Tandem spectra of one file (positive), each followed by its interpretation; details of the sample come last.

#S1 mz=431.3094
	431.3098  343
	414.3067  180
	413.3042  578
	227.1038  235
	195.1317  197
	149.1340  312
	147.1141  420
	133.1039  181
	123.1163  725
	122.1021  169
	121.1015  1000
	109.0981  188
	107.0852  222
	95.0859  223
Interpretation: Small ions: 123.1163 C9H15+, 121.1015 C9H13+, 107.0852 C8H11+, 95.0859 C7H11+. Retention 1362 s.

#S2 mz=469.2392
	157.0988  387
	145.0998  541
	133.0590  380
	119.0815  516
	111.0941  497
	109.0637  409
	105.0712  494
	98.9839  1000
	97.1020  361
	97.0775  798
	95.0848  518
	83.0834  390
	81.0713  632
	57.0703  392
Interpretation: Small ions: 95.0848 C7H11+, 57.0703 C4H9+. Retention 1369 s.

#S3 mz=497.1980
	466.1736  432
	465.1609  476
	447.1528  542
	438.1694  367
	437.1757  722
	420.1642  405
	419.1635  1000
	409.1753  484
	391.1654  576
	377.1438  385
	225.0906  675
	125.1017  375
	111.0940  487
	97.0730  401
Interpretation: Losses from the precursor: C2H4O2 to 437.1757. Retention 1403 s.

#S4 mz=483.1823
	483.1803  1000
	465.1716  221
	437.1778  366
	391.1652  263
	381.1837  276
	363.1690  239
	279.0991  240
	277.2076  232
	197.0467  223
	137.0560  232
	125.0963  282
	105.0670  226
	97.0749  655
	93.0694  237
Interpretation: Losses from the precursor: H2O to 465.1716, CH2O2 to 437.1778. Small ions: 125.0963 C8H13O+, 93.0694 C7H9+. Retention 1435 s.

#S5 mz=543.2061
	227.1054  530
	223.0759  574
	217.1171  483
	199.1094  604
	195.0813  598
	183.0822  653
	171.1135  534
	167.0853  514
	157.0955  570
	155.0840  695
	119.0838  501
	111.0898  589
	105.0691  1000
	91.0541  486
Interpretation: Tentative composition C25H35O13+. A better scan would help confirm this. Retention 1437 s.

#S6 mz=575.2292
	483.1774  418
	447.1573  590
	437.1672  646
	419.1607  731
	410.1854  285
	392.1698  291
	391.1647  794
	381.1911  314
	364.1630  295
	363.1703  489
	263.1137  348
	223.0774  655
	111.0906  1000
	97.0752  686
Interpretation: Small ions: 97.0752 C5H9N2+. Retention 1443 s.

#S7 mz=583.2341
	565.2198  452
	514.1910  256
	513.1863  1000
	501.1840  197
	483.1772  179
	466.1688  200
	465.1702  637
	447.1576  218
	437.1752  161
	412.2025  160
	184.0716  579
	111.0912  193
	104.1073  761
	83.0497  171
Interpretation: Losses from the precursor: C6H10O4 to 437.1752. Small ions: 111.0912 C6H11N2+, 104.1073 C5H14NO+, 83.0497 C5H7O+. Retention 1445 s.

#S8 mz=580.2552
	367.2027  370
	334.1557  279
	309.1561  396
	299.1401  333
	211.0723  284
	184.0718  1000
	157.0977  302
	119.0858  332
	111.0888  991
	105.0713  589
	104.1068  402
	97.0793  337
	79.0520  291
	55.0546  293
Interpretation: Small ions: 119.0858 C9H11+, 104.1068 C5H14NO+, 55.0546 C4H7+. Retention 1454 s.

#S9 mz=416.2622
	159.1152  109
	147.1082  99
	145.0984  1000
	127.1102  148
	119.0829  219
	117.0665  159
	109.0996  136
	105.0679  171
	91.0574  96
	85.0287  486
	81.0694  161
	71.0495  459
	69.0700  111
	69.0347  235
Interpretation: Ion formula C21H38NO7+; adduct and structure open. A better scan would help confirm this. Retention 1465 s.

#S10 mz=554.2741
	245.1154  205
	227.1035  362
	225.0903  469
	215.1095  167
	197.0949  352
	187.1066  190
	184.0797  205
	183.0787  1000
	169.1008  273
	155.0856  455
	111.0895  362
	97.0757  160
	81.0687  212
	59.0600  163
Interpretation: Likely CC1CN(C(C)CO)C(=O)c2cc(-c3cncnc3)cnc2OC1CN(C)Cc1ccc(Oc2ccccc2)cc1 (C32H35N5O4, [M+H]+). (p = 0.72). Retention 1477 s.
Peak formulas, by exact mass: 245.1154 C15H17O3+; 227.1035 C13H13N3O+•; 225.0903 C15H13O2+; 197.0949 C14H13O+; 187.1066 C8H15N2O3+; 183.0787 C13H11O+; 169.1008 C13H13+; 155.0856 C12H11+; 97.0757 C5H9N2+; 81.0687 C6H9+; 59.0600 C2H7N2+
Possible structures for C32H35N5O4 [M+H]+ (probability): CC1CN(C(C)CO)C(=O)c2cc(-c3cncnc3)cnc2OC1CN(C)Cc1ccc(Oc2ccccc2)cc1: 0.72; something else: 0.28

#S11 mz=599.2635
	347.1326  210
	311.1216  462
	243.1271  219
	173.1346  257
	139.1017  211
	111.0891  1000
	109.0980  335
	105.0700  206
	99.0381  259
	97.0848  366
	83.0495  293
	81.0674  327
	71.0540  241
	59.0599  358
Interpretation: Small ions: 105.0700 C8H9+, 83.0495 C5H7O+, 59.0599 C2H7N2+. Retention 1484 s.

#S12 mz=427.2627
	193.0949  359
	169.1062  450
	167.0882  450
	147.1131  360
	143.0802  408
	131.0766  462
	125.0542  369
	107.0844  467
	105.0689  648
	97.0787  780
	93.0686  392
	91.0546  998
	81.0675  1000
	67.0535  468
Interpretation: Small ions: 105.0689 C8H9+, 91.0546 C7H7+, 67.0535 C5H7+. Retention 1489 s.

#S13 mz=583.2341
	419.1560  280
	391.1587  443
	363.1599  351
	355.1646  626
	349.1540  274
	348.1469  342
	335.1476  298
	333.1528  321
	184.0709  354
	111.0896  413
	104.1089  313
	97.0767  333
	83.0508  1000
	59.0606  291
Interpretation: Small ions: 97.0767 C5H9N2+, 59.0606 C2H7N2+. Retention 1491 s.

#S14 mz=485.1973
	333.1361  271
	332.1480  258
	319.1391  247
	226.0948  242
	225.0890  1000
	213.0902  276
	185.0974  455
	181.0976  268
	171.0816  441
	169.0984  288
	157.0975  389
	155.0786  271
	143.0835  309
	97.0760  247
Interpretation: Small ions: 97.0760 C5H9N2+. Retention 1494 s.

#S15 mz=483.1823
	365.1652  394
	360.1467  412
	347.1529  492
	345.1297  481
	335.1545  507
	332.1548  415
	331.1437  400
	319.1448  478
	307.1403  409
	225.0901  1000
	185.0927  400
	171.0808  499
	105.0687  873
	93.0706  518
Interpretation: Small ions: 93.0706 C7H9+. Retention 1495 s.

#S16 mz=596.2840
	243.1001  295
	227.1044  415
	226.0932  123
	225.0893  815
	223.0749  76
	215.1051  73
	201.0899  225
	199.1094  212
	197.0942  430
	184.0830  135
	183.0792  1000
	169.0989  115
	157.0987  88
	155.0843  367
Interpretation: C33H42NO9+; most likely C33H38O9 as [M+NH4]+. No structure assigned. (p = 0.88). Retention 1497 s.
Peak formulas, by exact mass: 243.1001 C15H15O3+; 227.1044 C15H15O2+; 225.0893 C15H13O2+; 223.0749 C15H11O2+; 215.1051 C14H15O2+; 201.0899 C13H13O2+; 199.1094 C14H15O+; 197.0942 C14H13O+; 183.0792 C13H11O+; 155.0843 C12H11+
Possible structures for C33H38O9 [M+NH4]+ (probability): Shizukaol D, COC(=O)C(C)=C1C(=O)C(O)C2(C)C3=C(CC4C5(OC(=O)C(CO)=C5CC5C(COC(C)=O)C6CC6C54C)C13)C1CC12: 0.14; COC(=O)C(C)=C1C(=O)C(O)C2(C)C3=C(CC4C5(OC(=O)C(C)=C5CC5C(O)(COC(C)=O)C6CC6C54C)C13)C1CC12: 0.04; COC(=O)C(C)=C1C(=O)C(O)C2(C)C3=C1C14OC(=O)C(C)=C1CC1C(COC(C)=O)C5CC5C1(C)C4CC3(O)C1CC12: 0.04; something else: 0.78

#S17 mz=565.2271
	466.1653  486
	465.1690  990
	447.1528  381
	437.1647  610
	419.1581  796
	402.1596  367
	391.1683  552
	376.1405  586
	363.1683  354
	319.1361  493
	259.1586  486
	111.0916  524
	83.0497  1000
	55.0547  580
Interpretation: Small ions: 111.0916 C6H11N2+, 83.0497 C5H7O+, 55.0547 C4H7+. Retention 1500 s.

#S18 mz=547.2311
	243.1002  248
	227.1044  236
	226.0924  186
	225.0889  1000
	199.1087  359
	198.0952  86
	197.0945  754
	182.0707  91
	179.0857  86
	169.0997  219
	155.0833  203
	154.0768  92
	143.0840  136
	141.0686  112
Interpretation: Tentative composition C32H35O8+. (p = 0.56). Retention 1503 s.
Peak formulas, by exact mass: 243.1002 C15H15O3+; 227.1044 C15H15O2+; 225.0889 C15H13O2+; 197.0945 C14H13O+; 179.0857 C14H11+; 169.0997 C13H13+; 143.0840 C11H11+; 141.0686 C11H9+

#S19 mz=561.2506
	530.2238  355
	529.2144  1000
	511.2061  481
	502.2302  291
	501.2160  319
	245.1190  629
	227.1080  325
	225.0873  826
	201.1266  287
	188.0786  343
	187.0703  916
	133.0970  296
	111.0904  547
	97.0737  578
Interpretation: Unknown. Retention 1510 s.

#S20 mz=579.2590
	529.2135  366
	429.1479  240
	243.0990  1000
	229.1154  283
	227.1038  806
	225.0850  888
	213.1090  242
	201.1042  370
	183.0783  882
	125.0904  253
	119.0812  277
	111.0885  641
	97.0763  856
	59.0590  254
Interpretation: Small ions: 97.0763 C5H9N2+, 59.0590 C2H7N2+. Retention 1510 s.

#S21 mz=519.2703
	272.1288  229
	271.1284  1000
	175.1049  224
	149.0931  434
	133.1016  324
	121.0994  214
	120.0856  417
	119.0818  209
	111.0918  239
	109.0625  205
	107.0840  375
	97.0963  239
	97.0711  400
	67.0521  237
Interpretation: Tentative composition C30H40NaO6+. (p = 0.54). Retention 1522 s.
Peak formulas, by exact mass: 271.1284 C15H20NaO3+; 149.0931 C8H14NaO+; 133.1016 C10H13+; 109.0625 C5H10NaO+; 107.0840 C8H11+

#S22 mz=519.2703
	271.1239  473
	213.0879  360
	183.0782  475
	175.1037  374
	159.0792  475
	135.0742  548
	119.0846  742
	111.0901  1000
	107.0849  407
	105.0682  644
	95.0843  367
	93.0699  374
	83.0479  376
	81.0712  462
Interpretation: Small ions: 119.0846 C9H11+, 107.0849 C8H11+, 93.0699 C7H9+. Retention 1543 s.

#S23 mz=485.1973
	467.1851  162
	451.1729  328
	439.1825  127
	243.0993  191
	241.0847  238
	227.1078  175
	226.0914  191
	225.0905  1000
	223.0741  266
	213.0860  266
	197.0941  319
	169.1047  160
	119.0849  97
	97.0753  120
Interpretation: Losses from the precursor: H2O to 467.1851. Small ions: 119.0849 C9H11+, 97.0753 C5H9N2+. Retention 1553 s.

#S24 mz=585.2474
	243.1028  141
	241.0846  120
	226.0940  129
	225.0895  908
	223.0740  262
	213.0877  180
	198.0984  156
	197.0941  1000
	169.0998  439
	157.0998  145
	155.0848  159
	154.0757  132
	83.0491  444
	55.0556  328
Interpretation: Small ions: 155.0848 C12H11+. Retention 1557 s.

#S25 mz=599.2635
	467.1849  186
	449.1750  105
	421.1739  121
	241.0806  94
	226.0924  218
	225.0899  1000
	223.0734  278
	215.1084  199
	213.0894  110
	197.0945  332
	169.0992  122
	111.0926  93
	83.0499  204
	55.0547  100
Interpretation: Small ions: 83.0499 C5H7O+, 55.0547 C4H7+. Retention 1560 s.

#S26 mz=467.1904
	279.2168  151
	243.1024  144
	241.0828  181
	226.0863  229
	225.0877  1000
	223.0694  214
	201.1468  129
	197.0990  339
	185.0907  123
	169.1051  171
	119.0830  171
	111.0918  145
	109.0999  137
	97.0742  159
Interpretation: Small ions: 111.0918 C6H11N2+. Retention 1562 s.

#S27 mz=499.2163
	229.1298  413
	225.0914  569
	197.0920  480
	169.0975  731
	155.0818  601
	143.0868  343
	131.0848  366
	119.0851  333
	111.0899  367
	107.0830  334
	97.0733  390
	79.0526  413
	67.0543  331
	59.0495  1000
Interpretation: Small ions: 131.0848 C10H11+, 119.0851 C9H11+, 67.0543 C5H7+, 59.0495 C3H7O+. Retention 1563 s.

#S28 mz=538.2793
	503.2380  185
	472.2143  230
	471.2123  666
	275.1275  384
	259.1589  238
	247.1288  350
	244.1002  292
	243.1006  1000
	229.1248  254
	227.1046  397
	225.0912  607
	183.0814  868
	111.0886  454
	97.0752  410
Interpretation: Small ions: 97.0752 C5H9N2+. Retention 1570 s.

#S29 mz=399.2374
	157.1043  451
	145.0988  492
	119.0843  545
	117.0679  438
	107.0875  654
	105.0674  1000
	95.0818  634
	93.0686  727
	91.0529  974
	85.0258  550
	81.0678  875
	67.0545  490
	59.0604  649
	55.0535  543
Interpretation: Ion formula C21H35O7+; adduct and structure open. This ion alone may not settle the call. Some main peaks are unassigned, so the spectrum may be mixed. Retention 1573 s.

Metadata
Sample origin: Sarcandra hainanensis
Instrument: 6520B Q-TOF LC/MS
Material: plant extract
Study: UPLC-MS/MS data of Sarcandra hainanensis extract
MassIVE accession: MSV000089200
